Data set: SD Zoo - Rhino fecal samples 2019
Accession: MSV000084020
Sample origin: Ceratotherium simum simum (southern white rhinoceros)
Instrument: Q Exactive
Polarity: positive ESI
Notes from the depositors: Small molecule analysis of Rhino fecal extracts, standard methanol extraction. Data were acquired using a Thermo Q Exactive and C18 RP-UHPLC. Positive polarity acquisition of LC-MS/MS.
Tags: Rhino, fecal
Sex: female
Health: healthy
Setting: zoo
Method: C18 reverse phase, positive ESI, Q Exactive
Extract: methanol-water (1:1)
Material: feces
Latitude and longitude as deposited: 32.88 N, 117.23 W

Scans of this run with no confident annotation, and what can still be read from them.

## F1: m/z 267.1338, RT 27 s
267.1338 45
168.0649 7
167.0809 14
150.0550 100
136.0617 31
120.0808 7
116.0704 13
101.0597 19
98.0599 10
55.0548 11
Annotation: Ion formula probably C13H19N2O4+. Another ion of the same compound would help confirm this. (p = 0.88).
Peak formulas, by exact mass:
- 55.0548: C4H7+
- 98.0599: C5H8NO+ loss of C8H11NO3
- 101.0597: C5H9O2+ loss of C8H10N2O2
- 116.0704: C5H10NO2+ loss of C8H9NO2
- 120.0808: C8H10N+ loss of C5H9NO4
- 150.0550: C8H8NO2+ loss of C5H11NO2
- 167.0809: C8H11N2O2+ loss of C5H8O2
- 168.0649: C8H10NO3+ loss of C5H9NO
- 267.1338: C13H19N2O4+ (precursor)

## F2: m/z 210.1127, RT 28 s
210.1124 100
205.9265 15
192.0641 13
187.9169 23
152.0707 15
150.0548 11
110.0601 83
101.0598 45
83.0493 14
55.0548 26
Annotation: C11H16NO3+; most likely C11H15NO3 as [M+H]+. No structure assigned. (p = 0.73).
Peak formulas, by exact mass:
- 55.0548: C4H7+ loss of C7H9NO3
- 83.0493: C5H7O+ loss of C6H9NO2
- 101.0598: C5H9O2+ loss of C6H7NO
- 110.0601: C6H8NO+ loss of C5H8O2
- 150.0548: C8H8NO2+ loss of C3H8O
- 152.0707: C8H10NO2+ loss of C3H6O
- 210.1124: C11H16NO3+ (precursor)

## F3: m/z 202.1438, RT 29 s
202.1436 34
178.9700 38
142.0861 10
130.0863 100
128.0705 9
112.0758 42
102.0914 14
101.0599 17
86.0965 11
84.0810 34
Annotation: C10H20NO3+; most likely C10H19NO3 as [M+H]+. No structure assigned. (p = 0.85).
Chance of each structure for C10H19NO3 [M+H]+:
- CC(=O)CC(C)NC(C(=O)O)C(C)C (0.30)
- something else (0.70)
Peak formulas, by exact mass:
- 84.0810: C5H10N+ loss of C5H10O3
- 86.0965: C5H12N+ loss of C5H8O3
- 101.0599: C5H9O2+ loss of C5H11NO
- 102.0914: C5H12NO+ loss of C5H8O2
- 112.0758: C6H10NO+ loss of C4H10O2
- 128.0705: C6H10NO2+ loss of C4H10O
- 130.0863: C6H12NO2+ loss of C4H8O
- 142.0861: C7H12NO2+ loss of C3H8O
- 202.1436: C10H20NO3+ (precursor)

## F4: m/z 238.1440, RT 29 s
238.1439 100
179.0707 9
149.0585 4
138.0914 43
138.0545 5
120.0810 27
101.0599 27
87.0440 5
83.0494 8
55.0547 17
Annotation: C13H20NO3+; most likely C13H19NO3 as [M+H]+. No structure assigned. (p = 0.72).
Chance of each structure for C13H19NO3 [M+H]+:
- 7-Angelylretronecine, CC=C(C)C(=O)OC1CCN2CC=C(CO)C12 (0.38)
- CC=C(C)C(=O)OCC1=CCN2CCC(O)C12 (0.07)
- CC=C(C)C(=O)OCC1=CCN2CC(O)CC12 (0.06)
- CC=C(C)C(=O)OC1CC2C(CO)=CCN2C1 (0.05)
- something else (0.44)
Peak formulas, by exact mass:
- 55.0547: C4H7+ loss of C9H13NO3
- 83.0494: C5H7O+ loss of C8H13NO2
- 87.0440: C4H7O2+ loss of C9H13NO
- 101.0599: C5H9O2+ loss of C8H11NO
- 120.0810: C8H10N+ loss of C5H10O3
- 138.0545: C7H8NO2+ loss of C6H12O
- 138.0914: C8H12NO+ loss of C5H8O2
- 179.0707: C10H11O3+ loss of C3H9N
- 238.1439: C13H20NO3+ (precursor)

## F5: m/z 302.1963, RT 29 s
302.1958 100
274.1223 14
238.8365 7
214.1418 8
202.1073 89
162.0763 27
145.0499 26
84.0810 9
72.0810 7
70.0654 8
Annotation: Likely CC1(C)CC(O)CC(C)(C)N1CCOC(=O)CCC(=O)O (C15H27NO5, [M+H]+). (p = 0.70).
Chance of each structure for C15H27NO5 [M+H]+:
- CC1(C)CC(O)CC(C)(C)N1CCOC(=O)CCC(=O)O (0.70)
- something else (0.30)
Peak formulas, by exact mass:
- 70.0654: C4H8N+
- 72.0810: C4H10N+
- 84.0810: C5H10N+ tetrahydropyridinium (piperidine type)
- 145.0499: C6H9O4+ loss of C9H19NO
- 162.0763: C6H12NO4+ loss of C9H16O
- 202.1073: C9H16NO4+ loss of C6H12O
- 302.1958: C15H28NO5+ (precursor)

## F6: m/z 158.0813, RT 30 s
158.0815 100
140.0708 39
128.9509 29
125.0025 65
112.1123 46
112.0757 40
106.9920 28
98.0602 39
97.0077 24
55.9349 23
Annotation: C7H12NO3+; most likely C7H11NO3 as [M+H]+. No structure assigned.

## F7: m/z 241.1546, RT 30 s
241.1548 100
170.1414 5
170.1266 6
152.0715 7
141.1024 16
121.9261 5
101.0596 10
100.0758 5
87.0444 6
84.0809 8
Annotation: Ion formula probably C12H21N2O3+. (p = 0.87).
Chance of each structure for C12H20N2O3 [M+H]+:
- tert-butyl 6-oxo-1,7-diazaspiro[4.4]nonane-1-carboxylate, CC(C)(C)OC(=O)N1CCCC12CCNC2=O (0.11)
- something else (0.89)
Peak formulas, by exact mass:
- 84.0809: C5H10N+ loss of C7H11NO3
- 87.0444: C4H7O2+ loss of C8H14N2O
- 100.0758: C5H10NO+ loss of C7H11NO2
- 101.0596: C5H9O2+ loss of C7H12N2O
- 141.1024: C7H13N2O+ loss of C5H8O2
- 152.0715: C8H10NO2+ loss of C4H11NO
- 241.1548: C12H21N2O3+ (precursor)

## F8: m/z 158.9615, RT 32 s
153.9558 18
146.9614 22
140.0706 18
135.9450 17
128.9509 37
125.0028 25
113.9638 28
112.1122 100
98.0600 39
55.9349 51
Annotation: Reads as iron adduct ion (FeC3H5NO3+). (p = 0.97)

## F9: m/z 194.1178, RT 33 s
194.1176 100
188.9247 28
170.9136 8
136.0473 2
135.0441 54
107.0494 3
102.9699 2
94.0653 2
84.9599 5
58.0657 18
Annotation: [M]+ of C11H16NO2; best candidate, uncertain: (4-carboxyphenyl)methyl-trimethylazanium, C[N+](C)(C)Cc1ccc(C(=O)O)cc1. (p = 0.67).
Chance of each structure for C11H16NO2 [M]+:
- (4-carboxyphenyl)methyl-trimethylazanium, C[N+](C)(C)Cc1ccc(C(=O)O)cc1 (0.67)
- (3-carboxyphenyl)methyl-trimethylazanium, C[N+](C)(C)Cc1cccc(C(=O)O)c1 (0.03)
- something else (0.30)
Peak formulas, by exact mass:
- 58.0657: C3H8N+ loss of C8H8O2
- 107.0494: C7H7O+ loss of C4H9NO
- 135.0441: C8H7O2+ loss of C3H9N
- 194.1176: C11H16NO2+ (precursor)

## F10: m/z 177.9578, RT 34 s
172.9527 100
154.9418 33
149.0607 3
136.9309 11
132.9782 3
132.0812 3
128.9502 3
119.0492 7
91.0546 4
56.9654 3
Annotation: Reads as inorganic or metal-containing ion. (p = 0.80)

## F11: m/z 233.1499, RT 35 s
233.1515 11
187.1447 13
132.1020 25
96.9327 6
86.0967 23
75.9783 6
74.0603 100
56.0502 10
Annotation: C10H21N2O4+; most likely C10H20N2O4 as [M+H]+. No structure assigned. Class: Carboxylic acids and derivatives. (p = 0.98).
Chance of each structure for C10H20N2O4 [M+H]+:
- Threonylleucine, CC(C)CC(NC(=O)C(N)C(C)O)C(=O)O (0.30)
- Thr-Ile, CCC(C)C(NC(=O)C(N)C(C)O)C(=O)O (0.10)
- something else (0.60)
Peak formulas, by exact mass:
- 56.0502: C3H6N+ loss of C7H15NO4
- 74.0603: C3H8NO+ loss of C7H13NO3
- 86.0967: C5H12N+ loss of C5H9NO4
- 132.1020: C6H14NO2+ loss of C4H7NO2
- 187.1447: C9H19N2O2+ loss of CH2O2
- 233.1515: C10H21N2O4+ (precursor)

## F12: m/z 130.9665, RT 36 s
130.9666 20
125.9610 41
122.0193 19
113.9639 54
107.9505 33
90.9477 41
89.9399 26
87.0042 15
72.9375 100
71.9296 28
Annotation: Reads as inorganic or metal-containing ion. (p = 0.80)

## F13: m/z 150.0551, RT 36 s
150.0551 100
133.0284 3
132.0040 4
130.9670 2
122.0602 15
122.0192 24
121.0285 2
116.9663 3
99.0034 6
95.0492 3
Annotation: Ion formula C8H8NO2+; adduct and structure open.

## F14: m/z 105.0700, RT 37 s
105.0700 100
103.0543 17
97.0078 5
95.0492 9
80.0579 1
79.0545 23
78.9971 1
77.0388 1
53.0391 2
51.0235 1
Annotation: Ion formula C8H9+; adduct and structure open.

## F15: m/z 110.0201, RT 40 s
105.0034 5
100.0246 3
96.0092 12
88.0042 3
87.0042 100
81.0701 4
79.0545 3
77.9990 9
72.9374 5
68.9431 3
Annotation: Reads as magnesium adduct ion (MgC2H4N3O+). This scan alone may not settle the call. (p = 0.89)

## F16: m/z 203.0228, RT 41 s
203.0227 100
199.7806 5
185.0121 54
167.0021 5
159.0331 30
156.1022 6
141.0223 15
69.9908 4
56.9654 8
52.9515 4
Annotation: Reads as calcium adduct ion (CaC6H11O5+). (p = 0.80)

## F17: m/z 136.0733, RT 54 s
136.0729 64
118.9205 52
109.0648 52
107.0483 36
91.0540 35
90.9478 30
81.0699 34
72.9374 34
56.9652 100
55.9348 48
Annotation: Reads as inorganic or metal-containing ion. (p = 0.80)

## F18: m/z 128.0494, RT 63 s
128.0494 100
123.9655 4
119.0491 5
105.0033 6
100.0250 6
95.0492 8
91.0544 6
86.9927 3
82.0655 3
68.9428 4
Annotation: Ion formula C9H6N+; adduct and structure open. Another ion of the same compound would help confirm this.

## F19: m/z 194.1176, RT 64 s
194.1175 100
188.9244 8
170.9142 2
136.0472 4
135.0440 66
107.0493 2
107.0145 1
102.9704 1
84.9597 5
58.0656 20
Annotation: [M]+ of C11H16NO2; best candidate, uncertain: (4-carboxyphenyl)methyl-trimethylazanium, C[N+](C)(C)Cc1ccc(C(=O)O)cc1. (p = 0.56).
Chance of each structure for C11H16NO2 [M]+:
- (4-carboxyphenyl)methyl-trimethylazanium, C[N+](C)(C)Cc1ccc(C(=O)O)cc1 (0.56)
- (3-carboxyphenyl)methyl-trimethylazanium, C[N+](C)(C)Cc1cccc(C(=O)O)c1 (0.06)
- something else (0.38)
Peak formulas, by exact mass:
- 58.0656: C3H8N+ loss of C8H8O2
- 135.0440: C8H7O2+ loss of C3H9N
- 194.1175: C11H16NO2+ (precursor)

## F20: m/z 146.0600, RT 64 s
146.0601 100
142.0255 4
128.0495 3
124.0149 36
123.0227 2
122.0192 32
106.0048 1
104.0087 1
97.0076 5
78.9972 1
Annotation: Ion formula C9H8NO+; adduct and structure open.

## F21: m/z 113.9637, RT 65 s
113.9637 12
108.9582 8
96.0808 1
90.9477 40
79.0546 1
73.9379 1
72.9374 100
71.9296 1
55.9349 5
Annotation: Reads as iron adduct ion (FeC2H4NO+). (p = 0.97)

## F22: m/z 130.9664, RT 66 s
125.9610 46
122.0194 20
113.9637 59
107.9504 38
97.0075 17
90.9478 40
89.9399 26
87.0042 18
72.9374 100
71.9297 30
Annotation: Reads as inorganic or metal-containing ion. (p = 0.80)

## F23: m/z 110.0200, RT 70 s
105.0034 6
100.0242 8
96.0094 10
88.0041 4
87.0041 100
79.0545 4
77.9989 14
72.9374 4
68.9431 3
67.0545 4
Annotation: Reads as magnesium adduct ion (MgC2H4N3O+). This scan alone may not settle the call. (p = 0.89)

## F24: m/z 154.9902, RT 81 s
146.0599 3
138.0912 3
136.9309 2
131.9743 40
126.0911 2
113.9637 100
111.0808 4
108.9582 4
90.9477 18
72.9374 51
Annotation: Reads as inorganic or metal-containing ion. (p = 0.80)

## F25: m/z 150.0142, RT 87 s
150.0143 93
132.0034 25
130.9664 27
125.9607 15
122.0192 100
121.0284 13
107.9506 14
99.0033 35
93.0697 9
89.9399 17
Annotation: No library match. Formula: undetermined. Mass differences fit H2O to 132.0034, CO to 122.0192.

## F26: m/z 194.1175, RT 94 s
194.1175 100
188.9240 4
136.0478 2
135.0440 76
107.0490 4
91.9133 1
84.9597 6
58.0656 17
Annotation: [M]+ of C11H16NO2; best candidate, uncertain: (4-carboxyphenyl)methyl-trimethylazanium, C[N+](C)(C)Cc1ccc(C(=O)O)cc1. (p = 0.57).
Chance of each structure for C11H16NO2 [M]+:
- (4-carboxyphenyl)methyl-trimethylazanium, C[N+](C)(C)Cc1ccc(C(=O)O)cc1 (0.57)
- (3-carboxyphenyl)methyl-trimethylazanium, C[N+](C)(C)Cc1cccc(C(=O)O)c1 (0.06)
- something else (0.37)
Peak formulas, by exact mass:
- 58.0656: C3H8N+ loss of C8H8O2
- 107.0490: C7H7O+ loss of C4H9NO
- 135.0440: C8H7O2+ loss of C3H9N
- 194.1175: C11H16NO2+ (precursor)

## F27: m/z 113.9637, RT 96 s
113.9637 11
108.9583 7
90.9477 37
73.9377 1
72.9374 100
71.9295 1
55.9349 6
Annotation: Reads as inorganic or metal-containing ion. (p = 0.80)

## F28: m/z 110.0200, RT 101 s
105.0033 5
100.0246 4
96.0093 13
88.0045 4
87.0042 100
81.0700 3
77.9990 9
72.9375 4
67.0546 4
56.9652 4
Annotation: Reads as magnesium adduct ion (MgC2H4N3O+). This scan alone may not settle the call. (p = 0.89)

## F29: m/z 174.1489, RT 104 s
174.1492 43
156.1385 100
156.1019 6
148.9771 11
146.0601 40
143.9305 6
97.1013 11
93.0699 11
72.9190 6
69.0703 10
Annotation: C9H20NO2+; most likely C9H19NO2 as [M+H]+. No structure assigned. This scan alone may not settle the call. (p = 0.84).
Peak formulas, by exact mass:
- 69.0703: C5H9+ loss of C4H11NO2
- 93.0699: C7H9+ loss of C2H11NO2
- 97.1013: C7H13+ loss of C2H7NO2
- 156.1385: C9H18NO+ loss of H2O
- 174.1492: C9H20NO2+ (precursor)

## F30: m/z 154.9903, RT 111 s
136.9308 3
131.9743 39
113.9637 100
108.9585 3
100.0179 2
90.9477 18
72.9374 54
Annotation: Reads as inorganic or metal-containing ion. (p = 0.80)
